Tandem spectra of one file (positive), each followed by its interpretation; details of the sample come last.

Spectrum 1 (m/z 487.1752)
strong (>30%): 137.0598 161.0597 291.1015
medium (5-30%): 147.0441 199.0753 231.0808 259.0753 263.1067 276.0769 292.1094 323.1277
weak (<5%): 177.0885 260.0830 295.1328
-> Likely formula C29H26O7 ([M+H]+, ion C29H27O7+). tR 455 s.
Assigned peaks: 323.1277: C20H19O4+; 295.1328: C19H19O3+; 291.1015: C19H15O3+; 263.1067: C18H15O2+; 259.0753: C18H11O2+; 231.0808: C17H11O+; 199.0753: C13H11O2+; 161.0597: C10H9O2+; 147.0441: C9H7O2+; 137.0598: C8H9O2+

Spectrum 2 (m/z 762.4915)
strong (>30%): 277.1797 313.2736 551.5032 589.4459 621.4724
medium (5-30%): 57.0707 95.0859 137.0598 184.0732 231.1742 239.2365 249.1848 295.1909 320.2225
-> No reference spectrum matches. Formula: undetermined. Precursor loses C2H8NO4P to 621.4724. Small ions: 95.0859 C7H11+, 57.0707 C4H9+. tR 493 s.

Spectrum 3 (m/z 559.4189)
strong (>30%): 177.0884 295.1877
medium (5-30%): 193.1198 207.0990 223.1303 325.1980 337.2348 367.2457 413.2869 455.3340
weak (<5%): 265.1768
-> Ion formula probably C27H55N6O6+. tR 466 s.
Possible structures for C27H54N6O6 [M+H]+ (probability): CC(C)OCN(COC(C)C)c1nc(N(COC(C)C)COC(C)C)nc(N(COC(C)C)COC(C)C)n1: 45%; something else: 55%
Assigned peaks: 455.3340: C22H43N6O4+; 413.2869: C19H37N6O4+; 337.2348: C15H33N2O6+; 223.1303: C9H15N6O+; 207.0990: C8H11N6O+; 193.1198: C8H13N6+; 177.0884: C7H9N6+

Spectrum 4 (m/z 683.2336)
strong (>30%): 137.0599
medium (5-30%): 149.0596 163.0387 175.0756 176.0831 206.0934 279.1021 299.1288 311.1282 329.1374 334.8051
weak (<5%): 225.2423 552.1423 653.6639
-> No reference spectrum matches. Ranked ion formulas (unconfirmed): C35H39O14+ 0.72. If right, neutral C35H38O14, [M+H]+. Under C35H39O14+: assigned ions: 329.1374 C19H21O5+, 311.1282 C19H19O4+, 299.1288 C18H19O4+, 279.1021 C18H15O3+, 175.0756 C11H11O2+, 163.0387 C9H7O3+, 149.0596 C9H9O2+, 137.0599 C8H9O2+. tR 289 s.

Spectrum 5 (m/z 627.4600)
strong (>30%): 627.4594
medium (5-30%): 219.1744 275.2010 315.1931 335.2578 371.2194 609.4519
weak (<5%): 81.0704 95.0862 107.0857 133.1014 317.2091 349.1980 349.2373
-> Ion formula probably C37H64NaO6+. tR 496 s.
Assigned peaks: 627.4594: C37H64NaO6+ (precursor); 609.4519: C37H62NaO5+; 371.2194: C21H32NaO4+; 349.2373: C21H33O4+; 349.1980: C18H30NaO5+; 317.2091: C18H30NaO3+; 315.1931: C18H28NaO3+; 275.2010: C18H27O2+; 219.1744: C15H23O+; 133.1014: C10H13+; 107.0857: C8H11+; 95.0862: C7H11+; 81.0704: C6H9+

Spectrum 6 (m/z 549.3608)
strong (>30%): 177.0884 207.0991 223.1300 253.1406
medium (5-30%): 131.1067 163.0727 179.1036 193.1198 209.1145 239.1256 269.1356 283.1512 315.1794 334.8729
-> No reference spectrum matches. Ranked ion formulas (unconfirmed): C26H54NaO10+ 0.13. tR 376 s.

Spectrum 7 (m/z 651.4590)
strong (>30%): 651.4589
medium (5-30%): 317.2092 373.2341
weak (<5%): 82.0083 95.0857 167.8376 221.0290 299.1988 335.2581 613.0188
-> Ion formula probably C39H64NaO6+. tR 451 s.
Assigned peaks: 651.4589: C39H64NaO6+ (precursor); 373.2341: C21H34NaO4+; 335.2581: C21H35O3+; 317.2092: C18H30NaO3+; 299.1988: C18H28NaO2+; 95.0857: C7H11+

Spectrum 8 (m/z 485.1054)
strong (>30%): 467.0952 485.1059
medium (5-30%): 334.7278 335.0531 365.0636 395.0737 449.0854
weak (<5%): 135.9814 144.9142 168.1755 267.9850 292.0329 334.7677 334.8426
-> Likely Isoscoparin, COc1cc(-c2cc(=O)c3c(O)c(C4OC(CO)C(O)C(O)C4O)c(O)cc3o2)ccc1O or a close isomer (C22H22O11, [M+Na]+). tR 249 s.
Possible structures for C22H22O11 [M+Na]+ (probability): Isoscoparin, COc1cc(-c2cc(=O)c3c(O)c(C4OC(CO)C(O)C(O)C4O)c(O)cc3o2)ccc1O: 9%; Swertiajaponin, COc1cc2oc(-c3ccc(O)c(O)c3)cc(=O)c2c(O)c1C1OC(CO)C(O)C(O)C1O: 4%; something else: 87%
Assigned peaks: 485.1059: C22H22NaO11+ (precursor); 467.0952: C22H20NaO10+; 395.0737: C19H16NaO8+; 365.0636: C18H14NaO7+; 335.0531: C17H12NaO6+

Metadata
Organism or sample type: Saccharum officinarum
MS platform: Orbitrap Fusion
Run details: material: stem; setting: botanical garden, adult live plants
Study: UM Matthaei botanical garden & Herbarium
